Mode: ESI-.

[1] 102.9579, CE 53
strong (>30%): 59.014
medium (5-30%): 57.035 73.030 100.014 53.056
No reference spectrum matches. No confident formula. The spectrum may be mixed. Observed at 1356 s.

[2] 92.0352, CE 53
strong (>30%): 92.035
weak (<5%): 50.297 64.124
Tentative composition C2H6NO3-. A better scan would help confirm this. Observed at 1359 s.

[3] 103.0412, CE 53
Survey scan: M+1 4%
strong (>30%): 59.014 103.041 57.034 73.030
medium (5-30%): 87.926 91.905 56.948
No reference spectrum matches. No confident formula. Observed at 1359 s.

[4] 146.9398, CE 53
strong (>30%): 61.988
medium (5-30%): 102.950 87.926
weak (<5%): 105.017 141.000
Reads as inorganic or metal-containing ion. A better scan would help confirm this. The spectrum may be mixed. Observed at 1359 s.

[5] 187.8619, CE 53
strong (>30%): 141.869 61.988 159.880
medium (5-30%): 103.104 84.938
Reads as inorganic or metal-containing ion. Observed at 1359 s.

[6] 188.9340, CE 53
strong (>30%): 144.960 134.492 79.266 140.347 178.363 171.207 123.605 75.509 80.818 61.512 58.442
Reads as inorganic or metal-containing ion. A better scan would help confirm this. The spectrum may be mixed. Observed at 1360 s.

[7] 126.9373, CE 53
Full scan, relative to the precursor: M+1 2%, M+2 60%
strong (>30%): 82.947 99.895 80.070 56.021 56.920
Reads as inorganic or metal-containing ion. Observed at 1365 s.

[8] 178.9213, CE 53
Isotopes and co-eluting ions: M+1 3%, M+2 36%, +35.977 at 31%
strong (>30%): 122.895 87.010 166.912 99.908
Reads as inorganic or metal-containing ion. Observed at 1365 s.

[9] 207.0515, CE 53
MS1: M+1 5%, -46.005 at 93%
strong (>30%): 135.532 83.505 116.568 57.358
Tentative composition C8H7N4O3-. Another ion of the same compound would help confirm this. Much of the strong signal is not assigned to this ion. Observed at 1366 s.

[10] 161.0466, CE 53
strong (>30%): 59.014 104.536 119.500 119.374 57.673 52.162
Tentative composition C7H5N4O-. A better scan would help confirm this. The spectrum may be mixed. Observed at 1366 s.

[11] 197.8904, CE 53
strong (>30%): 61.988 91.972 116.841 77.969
Reads as inorganic or metal-containing ion. The spectrum may be mixed. Observed at 1366 s.

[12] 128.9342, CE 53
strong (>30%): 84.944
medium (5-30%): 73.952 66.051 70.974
Reads as inorganic or metal-containing ion. The spectrum may be mixed. Observed at 1369 s.

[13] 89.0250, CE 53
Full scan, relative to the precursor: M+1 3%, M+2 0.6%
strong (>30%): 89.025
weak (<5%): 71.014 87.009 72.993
C3H5O3-; most likely C3H6O3 as [M-H]-. No structure assigned. Observed at 1372 s.
Ranked candidates for C3H6O3 [M-H]-: Lactic acid, CC(O)C(=O)O: 17%; 1,1-dihydroxypropan-2-one, CC(=O)C(O)O: 8%; Dihydroxyacetone, O=C(CO)CO: 6%; prop-2-ene-1,1,2-triol, C=C(O)C(O)O: 5%; 3,3-dihydroxypropanal, O=CCC(O)O: 4%; something else: 60%
Peak assignments: 89.025 C3H5O3- precursor; 72.993 C2HO3-; 71.014 C3H3O2-

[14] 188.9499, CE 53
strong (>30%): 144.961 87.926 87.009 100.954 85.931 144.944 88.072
Reads as inorganic or metal-containing ion. The spectrum may be mixed. Observed at 1372 s.

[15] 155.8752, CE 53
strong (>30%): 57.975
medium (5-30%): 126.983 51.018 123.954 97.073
Reads as inorganic or metal-containing ion. Observed at 1372 s.

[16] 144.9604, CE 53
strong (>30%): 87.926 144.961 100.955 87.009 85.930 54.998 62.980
Reads as inorganic or metal-containing ion. Observed at 1376 s.

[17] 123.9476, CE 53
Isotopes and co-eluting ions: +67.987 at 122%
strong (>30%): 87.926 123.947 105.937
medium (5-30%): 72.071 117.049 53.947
Reads as inorganic or metal-containing ion. Observed at 1376 s.

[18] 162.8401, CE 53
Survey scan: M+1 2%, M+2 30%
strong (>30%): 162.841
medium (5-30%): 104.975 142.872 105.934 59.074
Reads as inorganic or metal-containing ion. Observed at 1379 s.

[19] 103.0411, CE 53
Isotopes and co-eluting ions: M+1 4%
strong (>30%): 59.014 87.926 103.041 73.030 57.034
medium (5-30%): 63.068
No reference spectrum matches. No confident formula. Observed at 1382 s.

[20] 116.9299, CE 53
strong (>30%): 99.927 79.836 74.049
Reads as inorganic or metal-containing ion. A better scan would help confirm this. The spectrum may be mixed. Observed at 1382 s.

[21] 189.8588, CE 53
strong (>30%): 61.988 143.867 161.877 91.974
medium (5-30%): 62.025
Reads as inorganic or metal-containing ion. Observed at 1385 s.

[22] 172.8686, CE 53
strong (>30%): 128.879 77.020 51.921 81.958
Reads as inorganic or metal-containing ion. Observed at 1389 s.

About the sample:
Source: Rattus norvegicus
MS platform: Thermo Q Exactive Orbitrap
This injection: time: 3 weeks treatment; treatment: vehicle (saline); material: serum; health: chronic social isolation (depression model); chromatography: HILIC; SeQuant ZIC-HILIC (150 x 2.1mm,5um); group: Chronic social isolation
Dataset: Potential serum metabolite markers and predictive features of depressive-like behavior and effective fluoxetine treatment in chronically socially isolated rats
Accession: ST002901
